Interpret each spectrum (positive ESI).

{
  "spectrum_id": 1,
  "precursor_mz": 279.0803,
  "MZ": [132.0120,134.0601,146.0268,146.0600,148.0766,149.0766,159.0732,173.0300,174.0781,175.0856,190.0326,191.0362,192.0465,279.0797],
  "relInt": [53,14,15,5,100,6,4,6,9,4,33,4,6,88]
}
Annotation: Peaks explained: 190.0326 C10H8NOS+, 148.0766 C9H10NO+, 146.0268 C5H8NO2S+, 132.0120 C4H6NO2S+. Tentatively O=C(O)C1CSC(Cc2c[nH]c3ccc(O)cc23)N1 (C13H14N2O3S, [M+H]+). Estimated probability 0.67. Eluted at 2.9 min.
Possible structures for C13H14N2O3S [M+H]+ (probability): 0.67 O=C(O)C1CSC(Cc2c[nH]c3ccc(O)cc23)N1 | 0.33 not listed

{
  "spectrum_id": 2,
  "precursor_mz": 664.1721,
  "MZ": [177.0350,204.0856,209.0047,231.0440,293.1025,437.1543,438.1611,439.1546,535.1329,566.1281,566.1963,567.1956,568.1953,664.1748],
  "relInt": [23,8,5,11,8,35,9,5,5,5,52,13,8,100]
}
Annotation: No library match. No confident formula. Neutral losses: H3PO4 to 566.1963. Eluted at 3.0 min.

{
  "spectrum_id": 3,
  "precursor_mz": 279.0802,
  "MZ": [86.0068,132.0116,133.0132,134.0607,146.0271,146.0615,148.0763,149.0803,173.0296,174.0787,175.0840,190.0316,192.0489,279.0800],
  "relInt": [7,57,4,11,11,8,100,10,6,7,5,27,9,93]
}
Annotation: Main product ions: 148.0763 C9H10NO+, 146.0271 C5H8NO2S+, 134.0607 C8H8NO+, 132.0116 C4H6NO2S+. Tentatively O=C(O)C1CSC(Cc2c[nH]c3ccc(O)cc23)N1 (C13H14N2O3S, [M+H]+). Estimated probability 0.67. Eluted at 3.0 min.
Possible structures for C13H14N2O3S [M+H]+ (probability): 0.67 O=C(O)C1CSC(Cc2c[nH]c3ccc(O)cc23)N1 | 0.33 not listed

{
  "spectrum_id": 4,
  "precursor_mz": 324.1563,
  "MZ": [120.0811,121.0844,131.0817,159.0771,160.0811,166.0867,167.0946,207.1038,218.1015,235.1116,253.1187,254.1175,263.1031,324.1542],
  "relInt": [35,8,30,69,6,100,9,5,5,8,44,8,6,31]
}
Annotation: Fragment formulas: 263.1031 C13H15N2O4+, 253.1187 C12H17N2O4+, 166.0867 C9H12NO2+, 159.0771 C6H11N2O3+, 131.0817 C5H11N2O2+, 120.0811 C8H10N+. Likely Ala-Ser-Phe, CC(N)C(=O)NC(CO)C(=O)NC(Cc1ccccc1)C(=O)O or a close isomer (C15H21N3O5, [M+H]+). Estimated probability 0.72. Eluted at 3.0 min.
Possible structures for C15H21N3O5 [M+H]+ (probability): 0.72 Ala-Ser-Phe, CC(N)C(=O)NC(CO)C(=O)NC(Cc1ccccc1)C(=O)O | 0.28 not listed

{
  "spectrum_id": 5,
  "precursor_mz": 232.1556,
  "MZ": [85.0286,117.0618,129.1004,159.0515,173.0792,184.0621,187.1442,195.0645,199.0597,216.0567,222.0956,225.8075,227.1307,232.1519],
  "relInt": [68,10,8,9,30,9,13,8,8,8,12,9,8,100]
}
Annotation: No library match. No confident formula. Low-mass fragments fit 85.0286 C4H5O2+. Eluted at 3.0 min.

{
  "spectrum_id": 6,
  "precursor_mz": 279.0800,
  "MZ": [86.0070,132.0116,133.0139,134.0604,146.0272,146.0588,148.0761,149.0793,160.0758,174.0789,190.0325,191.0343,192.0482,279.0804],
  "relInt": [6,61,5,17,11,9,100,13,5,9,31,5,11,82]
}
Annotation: Fragment formulas: 190.0325 C10H8NOS+, 148.0761 C9H10NO+, 132.0116 C4H6NO2S+. Tentatively O=C(O)C1CSC(Cc2c[nH]c3ccc(O)cc23)N1 (C13H14N2O3S, [M+H]+). Likely class: Carboxylic acids and derivatives. Estimated probability 0.68. Eluted at 3.0 min.
Possible structures for C13H14N2O3S [M+H]+ (probability): 0.68 O=C(O)C1CSC(Cc2c[nH]c3ccc(O)cc23)N1 | 0.32 not listed

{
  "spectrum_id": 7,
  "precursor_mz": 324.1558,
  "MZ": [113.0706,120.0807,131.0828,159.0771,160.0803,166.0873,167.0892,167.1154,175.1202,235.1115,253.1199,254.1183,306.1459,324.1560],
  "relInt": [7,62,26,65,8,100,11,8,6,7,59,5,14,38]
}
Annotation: Assigned ions: 306.1459 C15H20N3O4+, 253.1199 C12H17N2O4+, 166.0873 C9H12NO2+, 159.0771 C6H11N2O3+, 131.0828 C5H11N2O2+, 120.0807 C8H10N+. Likely Ala-Ser-Phe, CC(N)C(=O)NC(CO)C(=O)NC(Cc1ccccc1)C(=O)O or a close isomer (C15H21N3O5, [M+H]+). Estimated probability 0.73. Eluted at 3.1 min.
Possible structures for C15H21N3O5 [M+H]+ (probability): 0.73 Ala-Ser-Phe, CC(N)C(=O)NC(CO)C(=O)NC(Cc1ccccc1)C(=O)O | 0.27 not listed

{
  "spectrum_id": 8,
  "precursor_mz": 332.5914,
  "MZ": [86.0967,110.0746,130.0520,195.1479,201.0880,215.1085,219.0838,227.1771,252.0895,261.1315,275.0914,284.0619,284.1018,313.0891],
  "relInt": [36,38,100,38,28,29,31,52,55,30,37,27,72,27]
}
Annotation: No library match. No confident formula. Low-mass fragments fit 86.0967 C5H12N+. Possible markers: 86.0967 (leucine or isoleucine immonium). Eluted at 3.1 min.

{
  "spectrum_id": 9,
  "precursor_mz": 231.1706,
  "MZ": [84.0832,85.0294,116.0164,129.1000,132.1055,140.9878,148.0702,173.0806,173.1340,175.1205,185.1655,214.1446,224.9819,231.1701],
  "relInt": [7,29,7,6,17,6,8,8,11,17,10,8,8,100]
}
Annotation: Assigned ions: 185.1655 C10H21N2O+, 85.0294 C4H5O2+. Ion C11H23N2O3+, likely [M+H]+ of C11H22N2O3; structure open. Eluted at 3.1 min.

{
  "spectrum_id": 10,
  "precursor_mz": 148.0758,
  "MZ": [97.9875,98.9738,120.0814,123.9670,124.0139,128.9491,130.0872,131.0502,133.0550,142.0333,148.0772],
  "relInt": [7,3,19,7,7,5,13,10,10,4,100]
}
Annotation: Peaks explained: 131.0502 C9H7O+, 120.0814 C8H10N+. Ion C9H10NO+, likely [M+H]+ of C9H9NO; structure open. Eluted at 3.1 min.

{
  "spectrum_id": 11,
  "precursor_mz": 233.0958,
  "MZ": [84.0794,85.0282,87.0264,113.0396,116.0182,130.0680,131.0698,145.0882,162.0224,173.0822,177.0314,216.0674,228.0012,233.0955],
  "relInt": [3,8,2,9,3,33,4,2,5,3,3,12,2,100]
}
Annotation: Main product ions: 130.0680 C6H12NS+, 113.0396 C9H5+. Best ion formula, uncertain: C9H17N2O3S+. Estimated probability 0.88. Eluted at 3.1 min.

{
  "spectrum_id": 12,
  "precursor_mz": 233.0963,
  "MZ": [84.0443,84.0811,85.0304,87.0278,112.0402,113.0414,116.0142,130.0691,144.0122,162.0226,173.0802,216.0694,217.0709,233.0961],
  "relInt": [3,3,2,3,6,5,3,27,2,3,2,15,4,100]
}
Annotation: Fragment formulas: 216.0694 C9H14NO3S+, 130.0691 C6H12NS+. Ion C9H17N2O3S+, likely [M+H]+ of C9H16N2O3S; structure open. Estimated probability 0.89. Eluted at 3.1 min.
Possible structures for C9H16N2O3S [M+H]+ (probability): 0.06 C=CCCSCC(N)C(=O)NCC(=O)O (in silico) | 0.04 CC1(C)CSCC(C(=O)NCC(=O)O)N1 (in silico) | 0.90 not listed

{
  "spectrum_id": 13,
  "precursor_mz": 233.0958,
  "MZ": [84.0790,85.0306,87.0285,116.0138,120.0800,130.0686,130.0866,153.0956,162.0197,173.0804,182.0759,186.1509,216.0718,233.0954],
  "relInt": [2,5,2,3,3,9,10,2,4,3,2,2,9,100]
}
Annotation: Fragment formulas: 130.0866 C6H12NO2+, 130.0686 C6H12NS+. Ion formula C9H17N2O3S+; adduct and structure open. Eluted at 3.2 min.

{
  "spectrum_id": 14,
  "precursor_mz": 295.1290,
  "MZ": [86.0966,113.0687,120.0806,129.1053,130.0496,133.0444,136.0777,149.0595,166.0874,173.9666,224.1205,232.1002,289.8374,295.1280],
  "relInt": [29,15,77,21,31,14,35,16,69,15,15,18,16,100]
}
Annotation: Assigned ions: 166.0874 C9H12NO2+, 149.0595 C9H9O2+, 130.0496 C5H8NO3+, 120.0806 C8H10N+, 86.0966 C5H12N+. Tentatively Glutamylphenylalanine, NC(CCC(=O)NC(Cc1ccccc1)C(=O)O)C(=O)O (C14H18N2O5, [M+H]+). Eluted at 3.2 min.

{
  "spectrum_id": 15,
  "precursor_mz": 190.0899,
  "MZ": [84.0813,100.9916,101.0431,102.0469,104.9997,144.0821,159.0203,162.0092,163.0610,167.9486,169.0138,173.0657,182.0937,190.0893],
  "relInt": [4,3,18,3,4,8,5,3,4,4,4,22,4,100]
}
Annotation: Ion formula C8H16NO2S+; adduct and structure open. A better scan would help confirm this. Eluted at 3.2 min.

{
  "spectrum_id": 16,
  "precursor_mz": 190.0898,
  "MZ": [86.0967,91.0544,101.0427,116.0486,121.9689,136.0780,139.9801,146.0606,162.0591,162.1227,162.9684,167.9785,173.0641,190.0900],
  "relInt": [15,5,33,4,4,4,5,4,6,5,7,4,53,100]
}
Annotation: Ion C8H16NO2S+, likely [M+H]+ of C8H15NO2S; structure open. A better scan would help confirm this. Estimated probability 0.74. Eluted at 3.2 min.

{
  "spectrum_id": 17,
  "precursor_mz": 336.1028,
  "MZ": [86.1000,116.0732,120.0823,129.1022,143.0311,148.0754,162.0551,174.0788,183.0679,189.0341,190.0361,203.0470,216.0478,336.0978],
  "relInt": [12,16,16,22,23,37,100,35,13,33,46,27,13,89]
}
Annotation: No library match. No confident formula. Low-mass fragments fit 129.1022 C6H13N2O+. Eluted at 3.4 min.

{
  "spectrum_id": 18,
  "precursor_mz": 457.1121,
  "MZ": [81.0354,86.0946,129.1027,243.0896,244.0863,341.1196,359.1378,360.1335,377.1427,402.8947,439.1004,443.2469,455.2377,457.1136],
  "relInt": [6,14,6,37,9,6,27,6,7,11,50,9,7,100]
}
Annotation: Peaks explained: 243.0896 C10H16N2O3P+, 129.1027 C6H13N2O+. Ion formula C17H22N4O9P+; adduct and structure open. Eluted at 3.5 min.

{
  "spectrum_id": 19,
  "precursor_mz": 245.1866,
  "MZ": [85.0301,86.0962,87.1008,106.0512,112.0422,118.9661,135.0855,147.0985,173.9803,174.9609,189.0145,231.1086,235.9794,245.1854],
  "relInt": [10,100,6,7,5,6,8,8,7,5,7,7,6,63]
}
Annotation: Ion C12H25N2O3+, likely [M+H]+ of C12H24N2O3; structure open. A better scan would help confirm this. Estimated probability 0.70. Eluted at 3.5 min.
Possible structures for C12H24N2O3 [M+H]+ (probability): 0.13 Leucylleucine, CC(C)CC(N)C(=O)NC(CC(C)C)C(=O)O | 0.87 not listed

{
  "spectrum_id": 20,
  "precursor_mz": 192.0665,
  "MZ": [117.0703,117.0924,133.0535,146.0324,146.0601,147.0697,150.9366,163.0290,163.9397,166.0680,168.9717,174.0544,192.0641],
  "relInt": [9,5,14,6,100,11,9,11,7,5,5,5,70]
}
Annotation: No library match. No confident formula. Neutral losses: CH2O2 to 146.0601. Low-mass fragments fit 117.0703 C9H9+. Eluted at 3.6 min.

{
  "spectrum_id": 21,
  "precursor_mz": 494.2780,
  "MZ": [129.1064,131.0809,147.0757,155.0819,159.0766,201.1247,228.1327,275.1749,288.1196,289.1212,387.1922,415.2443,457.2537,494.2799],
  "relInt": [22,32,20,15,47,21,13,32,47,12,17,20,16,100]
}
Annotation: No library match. No confident formula. Low-mass fragments fit 159.0766 C6H11N2O3+, 155.0819 C7H11N2O2+. Eluted at 3.7 min.

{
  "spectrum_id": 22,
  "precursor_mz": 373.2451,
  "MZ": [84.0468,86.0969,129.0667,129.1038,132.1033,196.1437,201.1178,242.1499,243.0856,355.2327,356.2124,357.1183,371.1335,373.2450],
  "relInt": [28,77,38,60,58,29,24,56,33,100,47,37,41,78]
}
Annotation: Fragment formulas: 242.1499 C11H20N3O3+, 132.1033 C6H14NO2+, 129.0667 C5H9N2O2+, 86.0969 C5H12N+. Best ion formula, uncertain: C17H33N4O5+. Eluted at 3.8 min.

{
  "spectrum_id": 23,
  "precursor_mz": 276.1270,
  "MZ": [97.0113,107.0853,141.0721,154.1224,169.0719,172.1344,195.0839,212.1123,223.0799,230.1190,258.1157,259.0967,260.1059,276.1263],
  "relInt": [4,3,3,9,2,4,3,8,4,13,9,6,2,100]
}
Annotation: Assigned ions: 258.1157 C12H20NO3S+, 172.1344 C9H18NO2+, 154.1224 C9H16NO+, 97.0113 C5H5S+. Ion formula C12H22NO4S+; adduct and structure open. Eluted at 4.0 min.

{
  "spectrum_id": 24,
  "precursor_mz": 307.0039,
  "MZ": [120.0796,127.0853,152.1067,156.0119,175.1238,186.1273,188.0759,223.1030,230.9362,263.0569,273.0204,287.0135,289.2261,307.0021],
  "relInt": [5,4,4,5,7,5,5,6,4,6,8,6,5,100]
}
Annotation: Best ion formula, uncertain: C10H9ClN4NaO2S+. Another ion of the same compound would help confirm this. Eluted at 4.0 min.

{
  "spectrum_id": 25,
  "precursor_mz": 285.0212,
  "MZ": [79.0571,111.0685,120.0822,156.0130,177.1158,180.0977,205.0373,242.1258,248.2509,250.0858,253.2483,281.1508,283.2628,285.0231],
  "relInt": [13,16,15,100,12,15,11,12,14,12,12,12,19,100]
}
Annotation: Best ion formula, uncertain: C10H10ClN4O2S+. Eluted at 4.1 min.

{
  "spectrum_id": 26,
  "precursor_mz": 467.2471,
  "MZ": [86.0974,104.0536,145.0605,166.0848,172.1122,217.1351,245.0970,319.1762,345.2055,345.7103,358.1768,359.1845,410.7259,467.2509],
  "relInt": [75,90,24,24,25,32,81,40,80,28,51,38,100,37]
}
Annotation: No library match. No confident formula. Low-mass fragments fit 172.1122 C12H14N+. Eluted at 4.3 min.

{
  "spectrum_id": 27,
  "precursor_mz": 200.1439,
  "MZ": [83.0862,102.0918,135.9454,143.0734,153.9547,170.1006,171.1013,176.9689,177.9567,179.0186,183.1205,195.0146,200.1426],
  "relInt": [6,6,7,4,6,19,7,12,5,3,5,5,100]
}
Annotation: Best ion formula, uncertain: C14H18N+. A better scan would help confirm this. Eluted at 4.4 min.

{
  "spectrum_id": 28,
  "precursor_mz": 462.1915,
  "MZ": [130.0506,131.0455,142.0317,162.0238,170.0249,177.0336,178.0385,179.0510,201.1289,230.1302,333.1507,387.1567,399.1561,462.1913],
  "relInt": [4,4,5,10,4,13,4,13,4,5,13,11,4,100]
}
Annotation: Ion C19H32N3O8S+, likely [M+H]+ of C19H31N3O8S; structure open. Likely class: Carboxylic acids and derivatives. A better scan would help confirm this. Estimated probability 0.78. Eluted at 4.5 min.

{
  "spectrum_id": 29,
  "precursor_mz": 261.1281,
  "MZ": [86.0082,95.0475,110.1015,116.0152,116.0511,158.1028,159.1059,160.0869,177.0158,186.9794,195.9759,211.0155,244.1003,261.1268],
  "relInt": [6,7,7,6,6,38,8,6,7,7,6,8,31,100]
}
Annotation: Best ion formula, uncertain: C11H21N2O3S+. A better scan would help confirm this. Eluted at 4.5 min.

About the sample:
Sample origin: Mus musculus
MS platform: Bruker impact HD (Q-TOF)
Preparation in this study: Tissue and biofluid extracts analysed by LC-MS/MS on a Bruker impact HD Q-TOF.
Sample metadata: time: embryonic day 17.5; treatment: saline (vehicle control); material: colon
Project: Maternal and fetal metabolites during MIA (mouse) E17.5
